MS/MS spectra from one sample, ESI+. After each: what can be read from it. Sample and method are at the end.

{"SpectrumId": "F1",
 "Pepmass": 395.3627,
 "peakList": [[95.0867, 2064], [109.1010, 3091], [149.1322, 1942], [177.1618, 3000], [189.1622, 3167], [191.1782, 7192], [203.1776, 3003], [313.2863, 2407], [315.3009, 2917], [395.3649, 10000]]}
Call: Ranked ion formulas (unconfirmed): C24H47N2O2+ (96% of fragment height); C29H47+ (96% of fragment height). If C24H47N2O2+: main product ions: 203.1776 C15H23+, 189.1622 C14H21+, 177.1618 C13H21+, 109.1010 C8H13+, 95.0867 C7H11+. Retention time: 1036 s.

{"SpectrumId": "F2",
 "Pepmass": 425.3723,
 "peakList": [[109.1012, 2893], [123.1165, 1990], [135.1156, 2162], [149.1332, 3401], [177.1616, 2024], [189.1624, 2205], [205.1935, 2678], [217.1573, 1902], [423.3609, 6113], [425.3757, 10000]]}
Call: The ion is C30H49O+. (p = 0.98). Retention time: 1015 s.
Peaks:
109.1012 C8H13+
177.1616 C13H21+
189.1624 C14H21+
205.1935 C15H25+
217.1573 C15H21O+
425.3757 C30H49O+ precursor

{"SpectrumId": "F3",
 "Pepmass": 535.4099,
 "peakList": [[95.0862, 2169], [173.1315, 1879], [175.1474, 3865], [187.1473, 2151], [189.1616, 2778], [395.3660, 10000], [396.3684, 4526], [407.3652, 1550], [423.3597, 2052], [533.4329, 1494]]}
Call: Small ions: 95.0862 C7H11+. Ranked ion formulas (unconfirmed): C31H55N2O5+ (96% of fragment height). Retention time: 1036 s.

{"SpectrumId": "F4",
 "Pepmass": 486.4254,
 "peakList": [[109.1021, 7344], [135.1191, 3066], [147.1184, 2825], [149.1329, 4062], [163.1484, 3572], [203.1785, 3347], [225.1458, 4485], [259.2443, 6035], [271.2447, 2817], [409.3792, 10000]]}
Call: Likely formula C32H52O2 ([M+NH4]+, ion C32H56NO2+). (p = 0.84). Retention time: 1023 s.
Peaks:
109.1021 C8H13+
147.1184 C11H15+
203.1785 C15H23+
259.2443 C19H31+
271.2447 C20H31+
409.3792 C30H49+

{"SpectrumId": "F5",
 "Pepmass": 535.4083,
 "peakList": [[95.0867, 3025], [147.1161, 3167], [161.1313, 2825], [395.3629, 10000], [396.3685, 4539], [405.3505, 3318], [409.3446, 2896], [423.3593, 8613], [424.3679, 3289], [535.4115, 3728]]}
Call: Small ions: 95.0867 C7H11+. Ranked ion formulas (unconfirmed): C31H55N2O5+ (100% of fragment height). Retention time: 1029 s.

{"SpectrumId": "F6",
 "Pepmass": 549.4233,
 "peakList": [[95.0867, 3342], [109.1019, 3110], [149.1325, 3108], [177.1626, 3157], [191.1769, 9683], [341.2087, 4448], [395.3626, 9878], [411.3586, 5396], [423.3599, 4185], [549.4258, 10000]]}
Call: Small ions: 109.1019 C8H13+, 95.0867 C7H11+. Ranked ion formulas (unconfirmed): C32H57N2O5+ (100% of fragment height). Retention time: 1028 s.

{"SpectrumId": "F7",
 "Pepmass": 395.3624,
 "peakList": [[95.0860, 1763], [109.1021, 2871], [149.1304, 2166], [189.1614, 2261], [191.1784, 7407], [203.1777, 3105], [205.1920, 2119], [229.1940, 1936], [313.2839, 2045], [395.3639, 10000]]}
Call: Ion formula probably C29H47+. A better scan would help confirm this. (p = 0.84). Retention time: 1024 s.
Peaks:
95.0860 C7H11+
109.1021 C8H13+
189.1614 C14H21+
203.1777 C15H23+
229.1940 C17H25+
395.3639 C29H47+ precursor

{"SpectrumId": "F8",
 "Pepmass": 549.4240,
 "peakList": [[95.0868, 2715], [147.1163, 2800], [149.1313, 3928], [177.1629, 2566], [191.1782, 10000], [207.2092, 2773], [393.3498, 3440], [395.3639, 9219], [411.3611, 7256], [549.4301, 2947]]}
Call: Small ions: 95.0868 C7H11+. Ranked ion formulas (unconfirmed): C32H57N2O5+ (100% of fragment height). Retention time: 1027 s.

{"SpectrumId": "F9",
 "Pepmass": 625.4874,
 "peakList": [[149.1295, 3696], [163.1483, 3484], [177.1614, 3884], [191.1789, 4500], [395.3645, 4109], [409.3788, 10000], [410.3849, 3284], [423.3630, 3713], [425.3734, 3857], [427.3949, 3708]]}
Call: Unassigned. Retention time: 1028 s.

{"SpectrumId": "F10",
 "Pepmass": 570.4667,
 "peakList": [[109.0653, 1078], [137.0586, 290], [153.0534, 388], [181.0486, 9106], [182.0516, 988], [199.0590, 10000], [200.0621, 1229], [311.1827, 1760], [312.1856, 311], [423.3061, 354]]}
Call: Likely formula C33H60O6 ([M+NH4]+, ion C33H64NO6+). (p = 0.83). Retention time: 1029 s.
Peaks:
109.0653 C7H9O+
181.0486 C9H9O4+
199.0590 C9H11O5+
311.1827 C17H27O5+
Possible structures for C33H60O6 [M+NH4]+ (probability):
tris(2-ethylhexyl) cyclohexane-1,2,4-tricarboxylate, CCCCC(CC)COC(=O)C1CCC(C(=O)OCC(CC)CCCC)C(C(=O)OCC(CC)CCCC)C1 0.16
tris(2-ethylhexyl) cyclohexane-1,2,3-tricarboxylate, CCCCC(CC)COC(=O)C1CCCC(C(=O)OCC(CC)CCCC)C1C(=O)OCC(CC)CCCC 0.09
tris(2-ethylhexyl) cyclohexane-1,3,5-tricarboxylate, CCCCC(CC)COC(=O)C1CC(C(=O)OCC(CC)CCCC)CC(C(=O)OCC(CC)CCCC)C1 0.07
trioctyl cyclohexane-1,3,5-tricarboxylate, CCCCCCCCOC(=O)C1CC(C(=O)OCCCCCCCC)CC(C(=O)OCCCCCCCC)C1 0.06
tris(6-methylheptyl) cyclohexane-1,2,3-tricarboxylate, CC(C)CCCCCOC(=O)C1CCCC(C(=O)OCCCCCC(C)C)C1C(=O)OCCCCCC(C)C 0.05
other 0.57

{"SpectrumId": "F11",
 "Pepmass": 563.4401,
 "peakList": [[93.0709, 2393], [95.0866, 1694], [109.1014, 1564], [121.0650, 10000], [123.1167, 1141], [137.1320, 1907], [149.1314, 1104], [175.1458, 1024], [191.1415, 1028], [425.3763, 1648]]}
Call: Small ions: 95.0866 C7H11+, 93.0709 C7H9+. Ranked ion formulas (unconfirmed): C33H59N2O5+ (96% of fragment height). Retention time: 1016 s.

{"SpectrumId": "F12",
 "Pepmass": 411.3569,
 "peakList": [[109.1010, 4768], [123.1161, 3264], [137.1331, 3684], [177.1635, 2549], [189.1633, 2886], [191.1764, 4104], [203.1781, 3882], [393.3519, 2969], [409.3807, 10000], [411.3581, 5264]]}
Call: The ion is C29H47O+. A better scan would help confirm this. (p = 0.98). Retention time: 1020 s.
Peaks:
109.1010 C8H13+
137.1331 C10H17+
177.1635 C13H21+
189.1633 C14H21+
203.1781 C15H23+
393.3519 C29H45+
411.3581 C29H47O+ precursor
Possible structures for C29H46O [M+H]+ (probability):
CC1(C)CCC2=C(C1)C1CCC3C4(C)CCC(=O)C(C)(C)C4CCC3(C)C1(C)CC2 0.13
other 0.87

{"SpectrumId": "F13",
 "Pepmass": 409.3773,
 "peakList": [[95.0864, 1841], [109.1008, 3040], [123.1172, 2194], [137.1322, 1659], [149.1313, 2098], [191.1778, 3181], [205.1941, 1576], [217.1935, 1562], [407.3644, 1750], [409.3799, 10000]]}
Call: The ion is C30H49+. A better scan would help confirm this. (p = 0.98). Retention time: 1023 s.
Peaks:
95.0864 C7H11+
109.1008 C8H13+
137.1322 C10H17+
205.1941 C15H25+
217.1935 C16H25+
409.3799 C30H49+ precursor
Possible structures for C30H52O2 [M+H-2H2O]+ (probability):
Dammarenediol II, CC(C)=CCCC(C)(O)C1CCC2(C)C1CCC1C3(C)CCC(O)C(C)(C)C3CCC12C 0.14
other 0.86

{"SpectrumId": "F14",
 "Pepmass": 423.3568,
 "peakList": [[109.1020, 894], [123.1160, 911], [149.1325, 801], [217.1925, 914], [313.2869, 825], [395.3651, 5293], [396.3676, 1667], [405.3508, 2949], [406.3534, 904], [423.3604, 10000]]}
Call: The ion is C30H47O+. A better scan would help confirm this. (p = 0.93). Retention time: 1034 s.
Peaks:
109.1020 C8H13+
217.1925 C16H25+
313.2869 C23H37+
395.3651 C29H47+
405.3508 C30H45+
423.3604 C30H47O+ precursor

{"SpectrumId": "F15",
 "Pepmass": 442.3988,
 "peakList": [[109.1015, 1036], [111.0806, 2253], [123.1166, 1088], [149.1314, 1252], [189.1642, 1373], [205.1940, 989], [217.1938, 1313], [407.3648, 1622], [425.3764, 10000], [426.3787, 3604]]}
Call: Likely formula C30H48O ([M+NH4]+, ion C30H52NO+). A better scan would help confirm this. (p = 0.85). Retention time: 1012 s.
Peaks:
109.1015 C8H13+
111.0806 C7H11O+
189.1642 C14H21+
205.1940 C15H25+
217.1938 C16H25+
407.3648 C30H47+
425.3764 C30H49O+

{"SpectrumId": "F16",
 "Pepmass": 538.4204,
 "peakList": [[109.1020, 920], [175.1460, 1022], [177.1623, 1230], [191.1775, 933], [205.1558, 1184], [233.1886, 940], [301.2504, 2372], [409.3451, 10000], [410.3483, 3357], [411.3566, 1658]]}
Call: Small ions: 109.1020 C8H13+. Ranked ion formulas (unconfirmed): C30H56N3O5+ (96% of fragment height). Retention time: 1034 s.

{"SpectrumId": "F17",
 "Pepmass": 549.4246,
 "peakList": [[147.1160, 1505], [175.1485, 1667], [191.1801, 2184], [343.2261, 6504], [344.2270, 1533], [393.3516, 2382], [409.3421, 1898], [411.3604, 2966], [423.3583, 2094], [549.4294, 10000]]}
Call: Ranked ion formulas (unconfirmed): C32H57N2O5+ (100% of fragment height). Retention time: 1019 s.

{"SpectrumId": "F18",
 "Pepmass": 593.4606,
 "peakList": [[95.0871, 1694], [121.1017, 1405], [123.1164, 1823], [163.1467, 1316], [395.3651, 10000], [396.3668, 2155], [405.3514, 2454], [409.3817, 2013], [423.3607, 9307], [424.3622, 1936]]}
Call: Small ions: 95.0871 C7H11+. Retention time: 1031 s.

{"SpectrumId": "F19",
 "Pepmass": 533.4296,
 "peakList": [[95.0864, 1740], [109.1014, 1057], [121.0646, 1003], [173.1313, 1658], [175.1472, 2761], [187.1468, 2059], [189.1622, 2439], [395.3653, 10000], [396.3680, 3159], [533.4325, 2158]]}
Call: Small ions: 95.0864 C7H11+. Ranked ion formulas (unconfirmed): C32H57N2O4+ (100% of fragment height). Retention time: 1037 s.

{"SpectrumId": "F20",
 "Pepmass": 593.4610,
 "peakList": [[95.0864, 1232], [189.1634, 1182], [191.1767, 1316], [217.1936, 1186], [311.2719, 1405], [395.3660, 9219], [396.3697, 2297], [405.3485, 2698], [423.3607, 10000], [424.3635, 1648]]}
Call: Small ions: 95.0864 C7H11+. Retention time: 1027 s.

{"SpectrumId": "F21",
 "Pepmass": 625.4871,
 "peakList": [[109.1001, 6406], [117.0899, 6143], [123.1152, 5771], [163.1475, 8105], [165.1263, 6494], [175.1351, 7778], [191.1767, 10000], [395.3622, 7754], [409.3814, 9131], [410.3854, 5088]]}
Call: No confident match or formula. Retention time: 1012 s.

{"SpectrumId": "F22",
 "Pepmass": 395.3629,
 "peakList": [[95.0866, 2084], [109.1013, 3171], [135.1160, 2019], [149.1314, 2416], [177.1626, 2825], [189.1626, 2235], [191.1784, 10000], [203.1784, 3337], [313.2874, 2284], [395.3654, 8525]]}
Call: Ion formula probably C29H47+. A better scan would help confirm this. (p = 0.65). Retention time: 1035 s.
Peaks:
95.0866 C7H11+
109.1013 C8H13+
177.1626 C13H21+
189.1626 C14H21+
203.1784 C15H23+
313.2874 C23H37+
395.3654 C29H47+ precursor

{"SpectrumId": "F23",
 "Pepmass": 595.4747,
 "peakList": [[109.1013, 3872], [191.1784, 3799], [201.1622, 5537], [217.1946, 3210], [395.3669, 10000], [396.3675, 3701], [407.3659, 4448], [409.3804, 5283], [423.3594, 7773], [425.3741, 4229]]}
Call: No confident match or formula. Retention time: 1024 s.

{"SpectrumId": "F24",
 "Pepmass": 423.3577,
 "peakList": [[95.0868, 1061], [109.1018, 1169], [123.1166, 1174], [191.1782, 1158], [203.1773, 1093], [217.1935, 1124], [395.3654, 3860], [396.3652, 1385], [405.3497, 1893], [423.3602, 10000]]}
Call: The ion is C30H47O+. A better scan would help confirm this. (p = 0.93). Retention time: 1036 s.
Peaks:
95.0868 C7H11+
109.1018 C8H13+
203.1773 C15H23+
217.1935 C16H25+
395.3654 C29H47+
405.3497 C30H45+
423.3602 C30H47O+ precursor

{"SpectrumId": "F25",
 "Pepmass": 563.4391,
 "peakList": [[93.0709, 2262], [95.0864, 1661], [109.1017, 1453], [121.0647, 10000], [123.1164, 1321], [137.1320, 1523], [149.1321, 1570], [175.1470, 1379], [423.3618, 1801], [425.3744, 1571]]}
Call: Small ions: 109.1017 C8H13+, 95.0864 C7H11+, 93.0709 C7H9+. Ranked ion formulas (unconfirmed): C33H59N2O5+ (100% of fragment height). Retention time: 1013 s.

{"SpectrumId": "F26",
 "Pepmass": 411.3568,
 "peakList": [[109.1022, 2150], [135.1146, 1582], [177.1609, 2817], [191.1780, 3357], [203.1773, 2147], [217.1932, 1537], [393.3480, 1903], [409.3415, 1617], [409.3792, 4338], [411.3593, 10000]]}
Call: The ion is C29H47O+. A better scan would help confirm this. (p = 0.95). Retention time: 1018 s.
Peaks:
109.1022 C8H13+
203.1773 C15H23+
217.1932 C16H25+
393.3480 C29H45+
411.3593 C29H47O+ precursor
Possible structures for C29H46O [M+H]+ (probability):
CC1(C)CCC2=C(C1)C1CCC3C4(C)CCC(=O)C(C)(C)C4CCC3(C)C1(C)CC2 0.12
other 0.88

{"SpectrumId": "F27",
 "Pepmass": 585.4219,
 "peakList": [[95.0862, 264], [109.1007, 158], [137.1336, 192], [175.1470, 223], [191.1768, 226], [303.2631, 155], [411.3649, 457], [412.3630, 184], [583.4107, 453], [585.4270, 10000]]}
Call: Small ions: 137.1336 C10H17+, 95.0862 C7H11+. Retention time: 1015 s.

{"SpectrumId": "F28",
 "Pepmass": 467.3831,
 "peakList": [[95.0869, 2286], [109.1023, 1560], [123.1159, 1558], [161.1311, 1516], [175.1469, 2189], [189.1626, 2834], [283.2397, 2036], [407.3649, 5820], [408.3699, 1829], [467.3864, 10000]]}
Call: The ion is C32H51O2+. A better scan would help confirm this. (p = 0.96). Retention time: 1034 s.
Peaks:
95.0869 C7H11+
109.1023 C8H13+
189.1626 C14H21+
283.2397 C21H31+
407.3649 C30H47+
467.3864 C32H51O2+ precursor

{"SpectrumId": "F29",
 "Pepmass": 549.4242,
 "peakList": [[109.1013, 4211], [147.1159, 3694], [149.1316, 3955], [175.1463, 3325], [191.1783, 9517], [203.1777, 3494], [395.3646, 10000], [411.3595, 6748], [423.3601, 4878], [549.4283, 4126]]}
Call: Ranked ion formulas (unconfirmed): C32H57N2O5+ (100% of fragment height). Retention time: 1033 s.

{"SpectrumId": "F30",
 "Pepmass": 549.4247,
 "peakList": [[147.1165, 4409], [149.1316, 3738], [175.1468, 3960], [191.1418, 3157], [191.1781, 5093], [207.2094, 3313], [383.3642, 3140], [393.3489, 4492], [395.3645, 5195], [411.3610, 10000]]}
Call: Ranked ion formulas (unconfirmed): C32H57N2O5+ (100% of fragment height). Retention time: 1035 s.

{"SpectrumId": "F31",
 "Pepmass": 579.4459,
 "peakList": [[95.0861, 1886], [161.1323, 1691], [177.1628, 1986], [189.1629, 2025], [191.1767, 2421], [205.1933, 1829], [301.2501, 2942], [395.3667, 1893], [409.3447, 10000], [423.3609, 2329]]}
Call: Small ions: 95.0861 C7H11+. Retention time: 1032 s.

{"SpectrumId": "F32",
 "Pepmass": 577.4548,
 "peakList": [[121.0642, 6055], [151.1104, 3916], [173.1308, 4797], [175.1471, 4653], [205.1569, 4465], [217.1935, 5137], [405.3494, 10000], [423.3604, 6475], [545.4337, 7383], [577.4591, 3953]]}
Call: Ranked ion formulas (unconfirmed): C32H66O6P+ (95% of fragment height). Retention time: 1020 s.

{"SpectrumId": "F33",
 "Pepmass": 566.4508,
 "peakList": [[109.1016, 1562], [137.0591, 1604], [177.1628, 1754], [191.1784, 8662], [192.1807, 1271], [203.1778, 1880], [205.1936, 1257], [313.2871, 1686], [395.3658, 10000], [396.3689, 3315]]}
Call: Small ions: 109.1016 C8H13+. Ranked ion formulas (unconfirmed): C32H60N3O5+ (96% of fragment height). Retention time: 1035 s.

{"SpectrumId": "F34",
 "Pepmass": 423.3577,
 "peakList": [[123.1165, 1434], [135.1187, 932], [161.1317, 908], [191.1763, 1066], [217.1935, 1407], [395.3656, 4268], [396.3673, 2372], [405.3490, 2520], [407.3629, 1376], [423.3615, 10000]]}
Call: Ion formula probably C30H47O+. A better scan would help confirm this. (p = 0.81). Retention time: 1028 s.
Peaks:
217.1935 C16H25+
395.3656 C29H47+
405.3490 C30H45+
423.3615 C30H47O+ precursor

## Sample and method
Source given for the study: eudicotyledons
Acquired on: Maxis II q-TOF
Preparation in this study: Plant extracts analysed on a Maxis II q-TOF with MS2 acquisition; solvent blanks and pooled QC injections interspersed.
Study: Various plant parts
Repository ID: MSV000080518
